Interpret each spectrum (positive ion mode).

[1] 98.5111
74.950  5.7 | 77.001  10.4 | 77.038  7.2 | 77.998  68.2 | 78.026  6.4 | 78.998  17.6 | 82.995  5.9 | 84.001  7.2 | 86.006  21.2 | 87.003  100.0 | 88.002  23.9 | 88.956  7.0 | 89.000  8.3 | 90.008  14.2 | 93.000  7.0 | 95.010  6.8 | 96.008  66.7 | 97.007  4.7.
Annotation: Unassigned. It comes off at 13.5 min.

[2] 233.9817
113.969  12.2 | 131.932  19.6 | 132.959  28.2 C5H3Cl2+ | 135.001  17.3 | 142.952  14.1 | 150.968  21.2 | 155.076  13.7 | 155.971  19.2 | 162.966  16.9 | 173.902  11.0 | 173.962  100.0 C5H2Cl2N3+ (C2H4O2 lost) | 174.990  18.8 | 189.003  18.0 | 191.971  78.4 C5H4Cl2N3O+ (C2H2O lost) | 192.955  14.9 C5H3Cl2N2O2+ (C2H3N lost) | 192.974  24.3 | 207.012  14.1 | 209.979  25.1.
Annotation: Best ion formula, uncertain: C7H6Cl2N3O2+. Confidence 0.59. It comes off at 14.7 min.

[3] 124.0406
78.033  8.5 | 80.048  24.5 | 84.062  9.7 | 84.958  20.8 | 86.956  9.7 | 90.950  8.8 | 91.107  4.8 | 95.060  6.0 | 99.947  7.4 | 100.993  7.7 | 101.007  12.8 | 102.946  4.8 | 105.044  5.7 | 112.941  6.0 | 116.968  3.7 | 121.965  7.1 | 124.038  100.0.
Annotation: Fragments with one fitting formula: 78.033 C5H4N+. It comes off at 15.0 min.

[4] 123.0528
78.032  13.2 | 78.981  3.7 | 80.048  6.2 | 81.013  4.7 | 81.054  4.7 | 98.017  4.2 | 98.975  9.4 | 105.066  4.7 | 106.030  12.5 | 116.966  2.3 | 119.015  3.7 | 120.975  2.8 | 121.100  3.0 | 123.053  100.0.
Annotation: Losses from the precursor: CH3NO to 78.032. It comes off at 15.0 min.

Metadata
Species: Mus musculus
Instrument: maXis
Preparation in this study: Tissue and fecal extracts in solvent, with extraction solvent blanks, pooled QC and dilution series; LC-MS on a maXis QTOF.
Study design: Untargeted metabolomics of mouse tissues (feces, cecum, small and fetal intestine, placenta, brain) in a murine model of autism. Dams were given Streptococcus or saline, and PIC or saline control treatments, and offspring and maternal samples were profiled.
Study: CalTech murine model autism study
